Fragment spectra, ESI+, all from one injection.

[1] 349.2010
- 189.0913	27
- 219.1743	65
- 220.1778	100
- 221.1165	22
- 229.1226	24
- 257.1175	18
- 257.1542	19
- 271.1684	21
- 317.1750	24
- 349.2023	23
Likely formula C20H28O5 ([M+H]+, ion C20H29O5+). Confidence 0.84. RT 9.6 min.
Fragment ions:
- 189.0913 = C12H13O2+
- 219.1743 = C15H23O+
- 229.1226 = C15H17O2+
- 257.1542 = C17H21O2+
- 317.1750 = C19H25O4+
- 349.2023 = C20H29O5+ (precursor)

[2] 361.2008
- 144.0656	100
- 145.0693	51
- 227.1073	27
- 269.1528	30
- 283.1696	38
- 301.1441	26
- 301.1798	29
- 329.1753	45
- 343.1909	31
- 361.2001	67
Best ion formula, uncertain: C21H29O5+. Confidence 0.84. RT 9.6 min.
Fragment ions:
- 227.1073 = C15H15O2+
- 283.1696 = C19H23O2+
- 301.1441 = C18H21O4+
- 301.1798 = C19H25O3+
- 329.1753 = C20H25O4+
- 343.1909 = C21H27O4+
- 361.2001 = C21H29O5+ (precursor)

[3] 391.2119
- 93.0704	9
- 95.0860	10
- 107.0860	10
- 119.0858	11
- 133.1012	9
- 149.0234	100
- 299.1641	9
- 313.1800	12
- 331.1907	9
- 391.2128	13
Likely formula C22H30O6 ([M+H]+, ion C22H31O6+). Confidence 0.83. RT 9.5 min.
Fragment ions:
- 93.0704 = C7H9+
- 95.0860 = C7H11+
- 107.0860 = C8H11+
- 119.0858 = C9H11+
- 133.1012 = C10H13+
- 149.0234 = C8H5O3+
- 299.1641 = C19H23O3+
- 313.1800 = C20H25O3+
- 331.1907 = C20H27O4+
- 391.2128 = C22H31O6+ (precursor)

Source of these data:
Source given for the study: environmental samples
MS platform: Q Exactive
Preparation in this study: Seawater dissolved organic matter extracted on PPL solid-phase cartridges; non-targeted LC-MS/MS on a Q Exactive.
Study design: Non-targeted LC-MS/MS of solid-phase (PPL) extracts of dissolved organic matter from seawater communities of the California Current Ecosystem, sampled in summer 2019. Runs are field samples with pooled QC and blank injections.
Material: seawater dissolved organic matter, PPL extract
Extract: PPL solid-phase extraction
Setting: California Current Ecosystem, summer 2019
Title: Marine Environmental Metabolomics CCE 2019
